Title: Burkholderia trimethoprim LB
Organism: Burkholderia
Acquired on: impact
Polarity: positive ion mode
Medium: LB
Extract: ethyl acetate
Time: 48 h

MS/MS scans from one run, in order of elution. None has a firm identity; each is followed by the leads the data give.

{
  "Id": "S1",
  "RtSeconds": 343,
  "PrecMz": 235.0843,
  "peaks": [[235.087,100,"C15H11N2O+ (precursor)"],[207.090,22],[206.084,36,"C14H10N2+•"],[144.044,29,"C9H6NO+ (C6H5N lost)"],[120.080,4],[117.057,5,"C8H7N+•"]]
}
C15H11N2O+; most likely C15H10N2O as [M+H]+. No structure assigned. This scan alone may not settle the call. Estimated probability 0.92.

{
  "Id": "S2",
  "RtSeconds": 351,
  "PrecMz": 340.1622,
  "peaks": [[340.166,100,"C19H22N3O3+ (precursor)"],[235.128,11],[234.123,79,"C12H16N3O2+ (C7H6O lost)"],[233.118,14,"C14H17O3+ (C5H5N3 lost)"],[219.100,9,"C11H13N3O2+•"],[218.091,9,"C11H12N3O2+ (C8H10O lost)"],[206.128,7,"C11H16N3O+ (C8H6O2 lost)"],[205.121,5],[177.102,18,"C10H13N2O+ (C9H9NO2 lost)"],[168.053,8],[149.108,9,"C9H13N2+ (C10H9NO3 lost)"],[136.063,10,"C7H8N2O+•"],[107.049,31,"C7H7O+"]]
}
C19H22N3O3+; most likely C19H21N3O3 as [M+H]+. No structure assigned. This scan alone may not settle the call. Estimated probability 0.75.

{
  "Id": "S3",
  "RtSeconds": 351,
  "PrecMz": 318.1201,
  "peaks": [[318.124,100,"C19H16N3O2+ (precursor)"],[182.084,13,"C12H10N2+•"],[171.092,16,"C11H11N2+ (C8H5NO2 lost)"],[130.065,4,"C9H8N+ (C10H8N2O2 lost)"]]
}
Tentative composition C19H16N3O2+. This scan alone may not settle the call. Estimated probability 0.78.

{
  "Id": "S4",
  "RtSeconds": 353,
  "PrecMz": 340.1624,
  "peaks": [[340.165,100,"C19H22N3O3+ (precursor)"],[235.127,8],[234.123,76,"C12H16N3O2+ (C7H6O lost)"],[233.116,9,"C12H15N3O2+•"],[219.099,9],[206.129,5,"C11H16N3O+ (C8H6O2 lost)"],[177.101,6,"C10H13N2O+ (C9H9NO2 lost)"],[149.106,5,"C9H13N2+ (C10H9NO3 lost)"],[136.063,5],[107.049,25,"C7H7O+"]]
}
C19H22N3O3+; most likely C19H21N3O3 as [M+H]+. No structure assigned. Estimated probability 0.81.

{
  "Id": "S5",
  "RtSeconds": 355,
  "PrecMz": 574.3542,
  "peaks": [[572.343,7],[276.200,17],[275.196,100,"C13H27N2O4+"],[149.092,11,"C5H13N2O3+"],[131.082,35,"C5H11N2O2+"],[120.081,8,"C8H10N+"],[116.071,9,"C5H10NO2+"],[114.055,8,"C5H8NO2+"],[86.060,5,"C4H8NO+"],[70.065,9,"C4H8N+"]]
}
Tentative composition C28H49N5NaO6+. Another ion of the same compound would help confirm this. Estimated probability 0.52.

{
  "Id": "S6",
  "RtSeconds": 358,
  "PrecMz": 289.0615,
  "peaks": [[289.065,30,"C14H13N2O3S+ (precursor)"],[275.114,6],[261.099,13],[257.103,4],[245.103,5],[146.027,7,"C5H8NO2S+ (C9H5NO lost)"],[145.048,12],[144.044,100,"C9H6NO+ (C5H7NO2S lost)"],[123.066,7],[100.022,8,"C4H6NS+ (C10H7NO3 lost)"]]
}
C14H13N2O3S+; most likely C14H12N2O3S as [M+H]+. No structure assigned. Estimated probability 0.82.

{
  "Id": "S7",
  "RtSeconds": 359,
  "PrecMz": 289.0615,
  "peaks": [[289.064,27,"C14H13N2O3S+ (precursor)"],[275.114,5],[261.099,10],[245.103,4],[230.116,5],[146.027,6,"C5H8NO2S+ (C9H5NO lost)"],[145.047,10],[144.044,100,"C9H6NO+ (C5H7NO2S lost)"],[123.066,5],[100.022,8,"C4H6NS+ (C10H7NO3 lost)"]]
}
C14H13N2O3S+; most likely C14H12N2O3S as [M+H]+. No structure assigned. Estimated probability 0.82.

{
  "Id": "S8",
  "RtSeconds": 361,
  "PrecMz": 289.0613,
  "peaks": [[289.064,20,"C14H13N2O3S+ (precursor)"],[275.114,4],[261.099,7],[245.103,5],[230.117,4],[145.048,9],[144.044,100,"C9H6NO+ (C5H7NO2S lost)"],[123.066,5],[100.022,7,"C4H6NS+ (C10H7NO3 lost)"]]
}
C14H13N2O3S+; most likely C14H12N2O3S as [M+H]+. No structure assigned. Estimated probability 0.82.

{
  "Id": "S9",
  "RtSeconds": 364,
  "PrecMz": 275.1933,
  "peaks": [[275.197,26,"C13H27N2O4+ (precursor)"],[239.028,5],[149.092,15,"C5H13N2O3+ (C8H14O lost)"],[145.048,10],[144.044,100],[132.066,5,"C5H10NO3+ (C8H17NO lost)"],[132.011,9],[131.081,44,"C5H11N2O2+ (C8H16O2 lost)"],[116.070,27,"C5H10NO2+ (C8H17NO2 lost)"],[116.049,5,"C8H6N+ (C5H21NO4 lost)"],[114.055,22,"C5H8NO2+ (C8H19NO2 lost)"],[86.060,32,"C4H8NO+ (C9H19NO3 lost)"],[86.006,11],[85.076,5,"C4H9N2+ (C9H18O4 lost)"],[70.065,20,"C4H8N+"]]
}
C13H27N2O4+; most likely C13H26N2O4 as [M+H]+. No structure assigned. Class: Carboxylic acids and derivatives. Estimated probability 0.94.

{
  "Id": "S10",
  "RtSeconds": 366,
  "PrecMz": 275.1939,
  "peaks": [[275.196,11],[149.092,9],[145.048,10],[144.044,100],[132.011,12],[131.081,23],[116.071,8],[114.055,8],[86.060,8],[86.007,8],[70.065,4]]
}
C13H27N2O4+; most likely C13H26N2O4 as [M+H]+. No structure assigned.

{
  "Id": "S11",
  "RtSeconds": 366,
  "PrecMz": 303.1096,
  "peaks": [[303.112,100,"C19H15N2O2+ (precursor)"],[275.116,16],[274.111,32,"C18H14N2O+•"],[246.115,13,"C17H14N2+•"],[245.105,8],[192.102,14],[158.060,7,"C10H8NO+ (C9H7NO lost)"],[146.097,9],[86.096,5]]
}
C19H15N2O2+; most likely C19H14N2O2 as [M+H]+. No structure assigned. Estimated probability 0.76.

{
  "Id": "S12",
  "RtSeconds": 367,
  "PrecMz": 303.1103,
  "peaks": [[303.113,100,"C19H15N2O2+ (precursor)"],[275.116,14],[274.109,32,"C18H14N2O+•"],[246.115,9,"C17H14N2+•"],[245.106,6,"C17H13N2+ (C2H2O2 lost)"],[192.102,10],[158.060,9,"C10H8NO+ (C9H7NO lost)"],[146.096,5],[130.064,6],[86.096,4]]
}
C19H15N2O2+; most likely C19H14N2O2 as [M+H]+. No structure assigned. Estimated probability 0.76.

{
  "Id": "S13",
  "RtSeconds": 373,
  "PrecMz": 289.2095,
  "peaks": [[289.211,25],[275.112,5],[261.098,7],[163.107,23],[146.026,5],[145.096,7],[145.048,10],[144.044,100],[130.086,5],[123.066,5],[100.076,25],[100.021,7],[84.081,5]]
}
Tentative composition C14H29N2O4+.

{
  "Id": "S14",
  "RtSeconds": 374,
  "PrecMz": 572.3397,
  "peaks": [[572.343,100,"C30H46N5O6+ (precursor)"],[474.277,7],[473.276,20,"C25H37N4O5+ (C5H9NO lost)"],[377.227,5],[376.223,22,"C20H30N3O4+ (C10H16N2O2 lost)"],[360.193,7],[342.181,5,"C19H24N3O3+"],[280.172,4],[279.171,20,"C15H23N2O3+"],[263.140,6,"C14H19N2O3+"],[246.133,5],[245.128,27,"C14H17N2O2+"],[218.135,5],[217.133,44,"C13H17N2O+"],[197.128,28,"C10H17N2O2+"],[195.112,9,"C10H15N2O2+"],[170.136,4],[169.134,33,"C9H17N2O+"],[167.117,5,"C9H15N2O+"],[126.055,20,"C6H8NO2+"],[121.084,4],[120.081,33,"C8H10N+"],[98.060,19,"C5H8NO+"],[72.081,12,"C4H10N+"],[71.069,4],[70.065,77,"C4H8N+"]]
}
Tentatively CC(C)CC(NC(=O)C(Cc1ccccc1)NC(=O)C1CCCN1C(=O)C1CCCN1C(=O)C(N)C(C)C)C(=O)O or a related isomer (C30H45N5O6, [M+H]+). Class: Polypeptides. Estimated probability 0.62.
Candidates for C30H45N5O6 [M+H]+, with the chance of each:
- CC(C)CC(NC(=O)C(Cc1ccccc1)NC(=O)C1CCCN1C(=O)C1CCCN1C(=O)C(N)C(C)C)C(=O)O 62%
- something else 38%

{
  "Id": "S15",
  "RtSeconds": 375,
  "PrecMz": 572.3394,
  "peaks": [[572.342,100,"C30H46N5O6+ (precursor)"],[474.277,4],[473.275,22,"C25H37N4O5+ (C5H9NO lost)"],[377.228,5],[376.223,23,"C20H30N3O4+ (C10H16N2O2 lost)"],[360.191,6,"C19H26N3O4+"],[294.180,3,"C15H24N3O3+"],[279.170,21,"C15H23N2O3+"],[263.139,4,"C14H19N2O3+"],[245.128,26,"C14H17N2O2+"],[218.137,6],[217.133,34,"C13H17N2O+"],[198.130,4],[197.128,26,"C10H17N2O2+"],[195.113,7,"C10H15N2O2+"],[169.133,29,"C9H17N2O+"],[167.118,6,"C9H15N2O+"],[144.044,4,"C9H6NO+"],[126.055,20,"C6H8NO2+"],[120.080,38,"C8H10N+"],[98.060,15,"C5H8NO+"],[72.082,14,"C4H10N+"],[71.068,3],[70.065,71,"C4H8N+"]]
}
Tentatively CC(C)CC(NC(=O)C(Cc1ccccc1)NC(=O)C1CCCN1C(=O)C1CCCN1C(=O)C(N)C(C)C)C(=O)O or a related isomer (C30H45N5O6, [M+H]+). Class: Polypeptides. Estimated probability 0.62.
Candidates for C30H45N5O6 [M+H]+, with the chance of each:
- CC(C)CC(NC(=O)C(Cc1ccccc1)NC(=O)C1CCCN1C(=O)C1CCCN1C(=O)C(N)C(C)C)C(=O)O 62%
- something else 38%

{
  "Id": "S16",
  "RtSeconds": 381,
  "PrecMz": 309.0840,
  "peaks": [[309.086,74,"C17H13N2O4+ (precursor)"],[291.076,28,"C17H11N2O3+ (H2O lost)"],[281.090,6,"C16H13N2O3+ (CO lost)"],[264.085,17],[263.081,100,"C16H11N2O2+ (CH2O2 lost)"],[235.086,17,"C15H11N2O+ (C2H2O3 lost)"],[234.080,6],[217.076,6,"C15H9N2+ (C2H4O4 lost)"],[207.090,14],[206.084,30,"C14H10N2+•"],[205.076,7,"C14H9N2+ (C3H4O4 lost)"],[180.080,6,"C13H10N+ (C4H3NO4 lost)"],[144.044,7,"C9H6NO+ (C8H7NO3 lost)"]]
}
Likely Flazin, O=C(O)c1cc2c([nH]c3ccccc32)c(-c2ccc(CO)o2)n1 (C17H12N2O4, [M+H]+). Class: Harmala alkaloids. Estimated probability 0.80.
Candidates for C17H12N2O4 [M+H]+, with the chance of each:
- Flazin, O=C(O)c1cc2c([nH]c3ccccc32)c(-c2ccc(CO)o2)n1 80%
- something else 20%

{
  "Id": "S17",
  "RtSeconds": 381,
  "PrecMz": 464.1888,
  "peaks": [[464.192,28,"C24H26N5O5+ (precursor)"],[347.135,35,"C16H19N4O5+ (C8H7N lost)"],[303.144,20,"C15H19N4O3+ (C9H7NO2 lost)"],[292.149,16],[291.145,100,"C14H19N4O3+ (C10H7NO2 lost)"],[275.114,8,"C13H15N4O3+ (C11H11NO2 lost)"],[273.096,7],[261.099,12,"C12H13N4O3+"],[255.120,7],[245.104,9,"C12H13N4O2+"],[174.055,21,"C10H8NO2+"],[146.060,5,"C9H8NO+"],[123.067,16,"C5H7N4+"]]
}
Tentative composition C24H26N5O5+. Estimated probability 0.60.

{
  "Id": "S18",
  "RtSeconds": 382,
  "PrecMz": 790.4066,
  "peaks": [[790.411,100,"C41H56N7O9+ (precursor)"],[408.192,4],[390.181,6,"C23H24N3O3+"],[384.232,10],[383.229,43],[337.221,5,"C16H33O7+"],[287.179,4],[286.176,35],[270.145,5],[262.126,4],[261.125,21,"C14H17N2O3+"],[252.133,5],[245.129,10,"C14H17N2O2+"],[233.128,22,"C13H17N2O2+"],[230.157,8],[229.154,75,"C11H21N2O3+"],[217.133,8,"C13H17N2O+"],[155.081,21,"C7H11N2O2+"],[136.076,13,"C8H10NO+"],[127.086,4,"C6H11N2O+"],[120.080,19,"C8H10N+"],[70.066,17,"C4H8N+"]]
}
Likely CCC(C)C(NC(=O)C1CCCN1C(=O)CNC(=O)C1CCCN1C(=O)C(Cc1ccccc1)NC(=O)C1CCCN1C(=O)C(N)Cc1ccc(O)cc1)C(=O)O or a close isomer (C41H55N7O9, [M+H]+). Estimated probability 0.73.
Candidates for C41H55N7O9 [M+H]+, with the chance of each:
- CCC(C)C(NC(=O)C1CCCN1C(=O)CNC(=O)C1CCCN1C(=O)C(Cc1ccccc1)NC(=O)C1CCCN1C(=O)C(N)Cc1ccc(O)cc1)C(=O)O 73%
- something else 27%

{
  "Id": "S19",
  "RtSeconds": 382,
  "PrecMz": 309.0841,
  "peaks": [[309.087,54,"C17H13N2O4+ (precursor)"],[292.078,4],[291.077,20,"C17H11N2O3+ (H2O lost)"],[281.093,7,"C16H13N2O3+ (CO lost)"],[264.084,19],[263.081,100,"C16H11N2O2+ (CH2O2 lost)"],[235.086,15,"C15H11N2O+ (C2H2O3 lost)"],[234.079,4],[217.076,5,"C15H9N2+ (C2H4O4 lost)"],[207.090,15],[206.083,29,"C14H10N2+•"],[205.075,8,"C14H9N2+ (C3H4O4 lost)"],[180.080,4,"C13H10N+ (C4H3NO4 lost)"]]
}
Likely Flazin, O=C(O)c1cc2c([nH]c3ccccc32)c(-c2ccc(CO)o2)n1 (C17H12N2O4, [M+H]+). Estimated probability 0.80.
Candidates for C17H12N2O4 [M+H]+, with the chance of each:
- Flazin, O=C(O)c1cc2c([nH]c3ccccc32)c(-c2ccc(CO)o2)n1 80%
- something else 20%
